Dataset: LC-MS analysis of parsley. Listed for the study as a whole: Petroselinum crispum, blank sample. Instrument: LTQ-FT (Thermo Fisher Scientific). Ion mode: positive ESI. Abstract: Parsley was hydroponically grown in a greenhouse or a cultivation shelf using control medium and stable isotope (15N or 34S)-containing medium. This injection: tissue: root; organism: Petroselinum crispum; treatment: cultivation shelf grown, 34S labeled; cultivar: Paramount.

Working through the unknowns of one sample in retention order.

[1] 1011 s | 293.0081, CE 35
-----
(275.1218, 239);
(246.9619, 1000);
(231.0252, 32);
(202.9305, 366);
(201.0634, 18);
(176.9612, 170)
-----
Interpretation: Reads as inorganic or metal-containing ion. A better scan would help confirm this.

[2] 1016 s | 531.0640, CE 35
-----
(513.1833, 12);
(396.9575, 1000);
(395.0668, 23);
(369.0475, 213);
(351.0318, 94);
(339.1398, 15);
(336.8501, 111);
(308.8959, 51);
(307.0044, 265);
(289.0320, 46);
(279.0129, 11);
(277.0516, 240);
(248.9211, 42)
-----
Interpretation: Reads as inorganic or metal-containing ion. A better scan would help confirm this.

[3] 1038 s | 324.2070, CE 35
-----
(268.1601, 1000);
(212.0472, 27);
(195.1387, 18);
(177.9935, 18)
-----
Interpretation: The ion is C20H26N3O+. A better scan would help confirm this. Much of the strong signal is not assigned to this ion.

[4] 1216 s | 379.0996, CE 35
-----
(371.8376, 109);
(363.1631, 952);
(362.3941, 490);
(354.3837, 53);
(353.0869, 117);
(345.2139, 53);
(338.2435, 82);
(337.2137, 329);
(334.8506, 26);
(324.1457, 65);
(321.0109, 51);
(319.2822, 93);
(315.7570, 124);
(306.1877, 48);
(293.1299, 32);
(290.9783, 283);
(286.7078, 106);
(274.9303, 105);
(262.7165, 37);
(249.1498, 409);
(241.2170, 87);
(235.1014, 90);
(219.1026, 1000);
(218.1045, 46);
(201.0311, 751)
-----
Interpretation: Best ion formula, uncertain: C16H20NaO9+. Much of the strong signal is not assigned to this ion.

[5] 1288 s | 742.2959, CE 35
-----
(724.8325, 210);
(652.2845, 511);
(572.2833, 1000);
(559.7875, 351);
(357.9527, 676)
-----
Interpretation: Ranked ion formulas (unconfirmed): C31H54NO15P2+ (71% of fragment height). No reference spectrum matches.

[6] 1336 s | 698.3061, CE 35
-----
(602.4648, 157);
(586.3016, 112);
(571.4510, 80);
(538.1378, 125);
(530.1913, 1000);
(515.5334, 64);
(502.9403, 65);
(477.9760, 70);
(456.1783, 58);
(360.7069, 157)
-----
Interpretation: Ranked ion formulas (unconfirmed): C39H44N3O9+ (51% of fragment height). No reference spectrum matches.

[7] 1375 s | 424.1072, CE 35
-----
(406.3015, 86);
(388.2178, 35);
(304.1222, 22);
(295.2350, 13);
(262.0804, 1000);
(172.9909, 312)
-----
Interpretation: No confident formula. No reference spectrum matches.

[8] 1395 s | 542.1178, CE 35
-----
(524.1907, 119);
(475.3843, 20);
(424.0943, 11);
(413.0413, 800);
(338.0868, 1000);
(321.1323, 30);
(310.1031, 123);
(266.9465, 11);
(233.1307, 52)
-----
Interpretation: Ranked ion formulas (unconfirmed): C24H26NNaO10P+ (82% of fragment height). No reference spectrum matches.

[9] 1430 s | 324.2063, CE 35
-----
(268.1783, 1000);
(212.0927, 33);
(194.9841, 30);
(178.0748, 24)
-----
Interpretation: Best ion formula, uncertain: C20H26N3O+. A better scan would help confirm this.

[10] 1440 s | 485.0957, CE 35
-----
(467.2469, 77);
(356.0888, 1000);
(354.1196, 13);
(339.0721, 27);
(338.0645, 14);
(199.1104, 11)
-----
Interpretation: Ranked ion formulas (unconfirmed): C21H22KN2O9+ (84% of fragment height). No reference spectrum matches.

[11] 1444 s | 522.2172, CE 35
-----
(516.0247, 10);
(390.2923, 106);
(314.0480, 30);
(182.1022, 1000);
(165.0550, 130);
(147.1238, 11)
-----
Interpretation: Ranked ion formulas (unconfirmed): C22H36NO13+ (74% of fragment height). The first would be C22H32O13 as [M+NH4]+. Assuming C22H36NO13+: main product ions: 182.1022 C6H16NO5+, 165.0550 C9H9O3+. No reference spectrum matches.

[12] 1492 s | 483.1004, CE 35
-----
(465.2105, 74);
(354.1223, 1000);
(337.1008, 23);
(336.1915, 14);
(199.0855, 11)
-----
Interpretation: Ranked ion formulas (unconfirmed): C21H20N2NaO10+ (70% of fragment height). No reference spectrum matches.

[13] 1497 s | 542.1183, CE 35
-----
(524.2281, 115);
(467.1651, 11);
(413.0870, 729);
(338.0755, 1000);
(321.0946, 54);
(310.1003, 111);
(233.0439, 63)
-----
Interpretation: Ranked ion formulas (unconfirmed): C19H30NO13P2+ (89% of fragment height); C24H26NNaO10P+ (86% of fragment height). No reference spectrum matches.

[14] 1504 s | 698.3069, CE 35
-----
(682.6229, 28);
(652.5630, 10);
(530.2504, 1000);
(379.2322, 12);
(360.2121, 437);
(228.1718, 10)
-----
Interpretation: Ranked ion formulas (unconfirmed): C39H44N3O9+ (88% of fragment height). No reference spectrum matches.

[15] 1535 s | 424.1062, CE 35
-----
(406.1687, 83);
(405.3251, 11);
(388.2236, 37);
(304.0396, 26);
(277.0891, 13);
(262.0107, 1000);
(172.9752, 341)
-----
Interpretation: Ranked ion formulas (unconfirmed): C19H22NO8S+ (76% of fragment height). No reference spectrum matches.
